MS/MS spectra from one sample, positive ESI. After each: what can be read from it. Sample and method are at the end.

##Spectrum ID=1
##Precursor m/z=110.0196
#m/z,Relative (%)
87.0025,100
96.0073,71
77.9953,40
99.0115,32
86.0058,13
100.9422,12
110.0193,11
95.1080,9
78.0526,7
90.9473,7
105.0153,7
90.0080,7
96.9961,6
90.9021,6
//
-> Likely magnesium adduct ion: MgC2H7O2Na+. Observed at 4.8 min.

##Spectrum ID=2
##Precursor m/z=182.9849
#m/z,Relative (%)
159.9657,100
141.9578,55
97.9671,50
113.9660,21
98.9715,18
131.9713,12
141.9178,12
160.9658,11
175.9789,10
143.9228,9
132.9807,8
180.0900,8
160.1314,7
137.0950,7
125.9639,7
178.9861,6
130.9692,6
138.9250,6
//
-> Likely inorganic or metal-containing ion. Observed at 4.8 min.

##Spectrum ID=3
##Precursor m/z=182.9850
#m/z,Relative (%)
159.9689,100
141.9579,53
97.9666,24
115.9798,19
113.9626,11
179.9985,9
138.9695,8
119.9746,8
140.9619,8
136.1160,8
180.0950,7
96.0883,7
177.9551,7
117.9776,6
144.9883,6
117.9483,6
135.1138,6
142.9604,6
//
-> Likely inorganic or metal-containing ion. Observed at 4.8 min.

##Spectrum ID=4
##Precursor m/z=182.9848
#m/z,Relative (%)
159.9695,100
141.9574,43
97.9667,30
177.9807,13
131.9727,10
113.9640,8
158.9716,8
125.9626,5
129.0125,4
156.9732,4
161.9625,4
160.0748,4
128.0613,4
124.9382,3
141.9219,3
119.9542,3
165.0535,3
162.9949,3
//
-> Likely inorganic or metal-containing ion. Observed at 4.8 min.

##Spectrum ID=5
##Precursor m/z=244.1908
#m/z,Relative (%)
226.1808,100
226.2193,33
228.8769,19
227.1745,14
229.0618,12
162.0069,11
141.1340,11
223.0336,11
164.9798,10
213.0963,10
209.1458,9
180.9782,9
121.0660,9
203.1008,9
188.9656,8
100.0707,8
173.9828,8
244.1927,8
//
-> Ion formula probably C13H26NO3+. Observed at 4.8 min.

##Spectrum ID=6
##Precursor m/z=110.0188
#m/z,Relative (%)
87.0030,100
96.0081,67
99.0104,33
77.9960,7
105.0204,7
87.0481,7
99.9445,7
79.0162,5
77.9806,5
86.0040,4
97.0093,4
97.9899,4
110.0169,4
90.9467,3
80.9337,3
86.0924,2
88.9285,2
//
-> Likely magnesium adduct ion: MgC2H7O2Na+. Observed at 4.9 min.

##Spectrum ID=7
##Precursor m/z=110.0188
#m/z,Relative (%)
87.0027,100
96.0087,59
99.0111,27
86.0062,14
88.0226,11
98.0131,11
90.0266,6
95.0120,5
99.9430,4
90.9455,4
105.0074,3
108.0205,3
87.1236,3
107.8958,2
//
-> Likely magnesium adduct ion: MgC2H7O2Na+. Observed at 4.9 min.

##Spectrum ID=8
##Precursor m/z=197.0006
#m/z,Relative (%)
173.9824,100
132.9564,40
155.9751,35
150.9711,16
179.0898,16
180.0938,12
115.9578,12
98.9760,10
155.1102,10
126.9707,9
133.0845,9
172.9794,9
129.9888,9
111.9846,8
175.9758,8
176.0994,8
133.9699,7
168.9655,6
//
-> Likely inorganic or metal-containing ion. A better scan would help confirm this. Observed at 4.9 min.

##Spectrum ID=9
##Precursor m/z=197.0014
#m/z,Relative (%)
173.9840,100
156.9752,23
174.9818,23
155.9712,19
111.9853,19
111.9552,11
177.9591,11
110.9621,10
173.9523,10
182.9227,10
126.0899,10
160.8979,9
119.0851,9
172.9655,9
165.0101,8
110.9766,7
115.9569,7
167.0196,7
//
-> Likely inorganic or metal-containing ion. A better scan would help confirm this. Observed at 4.9 min.

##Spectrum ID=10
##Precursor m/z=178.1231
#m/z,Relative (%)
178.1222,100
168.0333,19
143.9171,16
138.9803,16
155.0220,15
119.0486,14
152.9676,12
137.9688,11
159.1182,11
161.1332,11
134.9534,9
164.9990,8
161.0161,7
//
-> Composition C11H16NO+; not identified further. A better scan would help confirm this. Observed at 5.0 min.

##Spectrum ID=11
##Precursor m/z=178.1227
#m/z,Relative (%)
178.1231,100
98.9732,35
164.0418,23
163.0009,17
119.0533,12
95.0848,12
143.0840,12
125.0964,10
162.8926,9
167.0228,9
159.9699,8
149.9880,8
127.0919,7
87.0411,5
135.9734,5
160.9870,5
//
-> Composition C11H16NO+; not identified further. A better scan would help confirm this. Observed at 5.0 min.

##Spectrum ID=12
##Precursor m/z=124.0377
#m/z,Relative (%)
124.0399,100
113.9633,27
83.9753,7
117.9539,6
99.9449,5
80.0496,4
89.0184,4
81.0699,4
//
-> Likely inorganic or metal-containing ion. A better scan would help confirm this. Observed at 5.0 min.

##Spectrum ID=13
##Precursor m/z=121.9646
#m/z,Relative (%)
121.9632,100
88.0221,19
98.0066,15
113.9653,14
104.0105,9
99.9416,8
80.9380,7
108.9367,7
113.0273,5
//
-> Likely inorganic or metal-containing ion. A better scan would help confirm this. Observed at 5.0 min.

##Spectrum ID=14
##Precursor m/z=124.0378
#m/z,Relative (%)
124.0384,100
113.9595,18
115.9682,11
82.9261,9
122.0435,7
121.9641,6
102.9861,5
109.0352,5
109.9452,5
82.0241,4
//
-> Composition C6H6NO2+; not identified further. A better scan would help confirm this. Observed at 5.0 min.

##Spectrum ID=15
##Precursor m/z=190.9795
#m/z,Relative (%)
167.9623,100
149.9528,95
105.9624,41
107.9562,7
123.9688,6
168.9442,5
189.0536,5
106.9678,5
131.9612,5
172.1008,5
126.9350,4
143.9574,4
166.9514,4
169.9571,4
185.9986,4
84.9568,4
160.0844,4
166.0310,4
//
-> Likely inorganic or metal-containing ion. Observed at 5.0 min.

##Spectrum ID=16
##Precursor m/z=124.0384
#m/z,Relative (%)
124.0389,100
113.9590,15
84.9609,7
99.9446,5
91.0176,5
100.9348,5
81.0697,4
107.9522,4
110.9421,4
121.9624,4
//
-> Composition C6H6NO2+; not identified further. A better scan would help confirm this. Observed at 5.0 min.

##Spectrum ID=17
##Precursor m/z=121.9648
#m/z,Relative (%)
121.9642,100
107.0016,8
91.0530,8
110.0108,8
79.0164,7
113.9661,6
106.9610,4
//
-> Likely inorganic or metal-containing ion. A better scan would help confirm this. Observed at 5.0 min.

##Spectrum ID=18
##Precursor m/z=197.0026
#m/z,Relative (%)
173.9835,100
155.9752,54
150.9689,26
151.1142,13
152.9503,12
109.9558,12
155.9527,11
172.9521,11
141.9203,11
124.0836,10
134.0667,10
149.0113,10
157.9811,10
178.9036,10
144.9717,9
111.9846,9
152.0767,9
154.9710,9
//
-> Likely inorganic or metal-containing ion. A better scan would help confirm this. Observed at 5.1 min.

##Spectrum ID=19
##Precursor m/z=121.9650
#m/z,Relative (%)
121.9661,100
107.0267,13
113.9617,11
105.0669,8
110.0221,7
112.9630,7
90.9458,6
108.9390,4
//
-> Likely inorganic or metal-containing ion. A better scan would help confirm this. Observed at 5.1 min.

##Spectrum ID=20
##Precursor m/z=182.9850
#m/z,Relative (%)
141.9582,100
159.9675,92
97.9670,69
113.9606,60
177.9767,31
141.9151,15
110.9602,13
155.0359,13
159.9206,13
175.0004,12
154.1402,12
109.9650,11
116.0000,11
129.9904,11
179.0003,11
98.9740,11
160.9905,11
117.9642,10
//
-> Likely inorganic or metal-containing ion. A better scan would help confirm this. Observed at 5.1 min.

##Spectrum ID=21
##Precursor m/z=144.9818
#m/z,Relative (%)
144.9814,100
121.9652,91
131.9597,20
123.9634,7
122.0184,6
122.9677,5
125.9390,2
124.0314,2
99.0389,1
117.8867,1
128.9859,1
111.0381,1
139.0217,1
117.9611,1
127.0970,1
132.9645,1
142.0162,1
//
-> Likely inorganic or metal-containing ion. Observed at 5.2 min.

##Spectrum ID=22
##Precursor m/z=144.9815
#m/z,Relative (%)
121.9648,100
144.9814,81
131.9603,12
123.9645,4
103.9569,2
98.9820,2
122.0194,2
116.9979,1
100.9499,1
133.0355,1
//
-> Likely inorganic or metal-containing ion. Observed at 5.2 min.

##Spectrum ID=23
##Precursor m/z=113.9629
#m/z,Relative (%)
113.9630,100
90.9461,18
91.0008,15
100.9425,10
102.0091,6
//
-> Likely inorganic or metal-containing ion. A better scan would help confirm this. Observed at 5.2 min.

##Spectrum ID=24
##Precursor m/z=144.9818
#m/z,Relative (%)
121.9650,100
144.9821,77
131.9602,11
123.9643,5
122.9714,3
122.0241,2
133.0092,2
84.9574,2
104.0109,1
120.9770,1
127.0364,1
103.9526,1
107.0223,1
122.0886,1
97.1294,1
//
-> Likely inorganic or metal-containing ion. Observed at 5.2 min.

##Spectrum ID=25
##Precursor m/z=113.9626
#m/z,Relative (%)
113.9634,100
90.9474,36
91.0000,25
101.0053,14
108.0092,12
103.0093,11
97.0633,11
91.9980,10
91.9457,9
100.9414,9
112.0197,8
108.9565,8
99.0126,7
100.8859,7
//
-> Likely iron adduct ion: FeC2H4NO+. A better scan would help confirm this. Observed at 5.2 min.

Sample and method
MS platform: maXis
This injection: run type: blank
Project: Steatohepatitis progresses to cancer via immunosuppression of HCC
